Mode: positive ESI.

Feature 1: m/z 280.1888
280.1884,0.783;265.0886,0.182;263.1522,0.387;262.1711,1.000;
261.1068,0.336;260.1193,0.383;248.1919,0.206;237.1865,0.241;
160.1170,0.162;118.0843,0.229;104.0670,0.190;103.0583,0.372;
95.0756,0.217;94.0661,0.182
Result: Small ions: 118.0843 C5H12NO2+, 94.0661 C6H8N+. No confident formula. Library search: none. RT 11.2 min.

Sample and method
Species: Bacteria (unidentified marine isolate)
Acquired on: micrOTOF-Q II
Run details: method: C18 reverse phase, ESI positive, micrOTOF-Q II; extract: ethyl acetate; material: bacterial culture extract; insecticidal activity class: C; medium: A1 liquid medium
Study: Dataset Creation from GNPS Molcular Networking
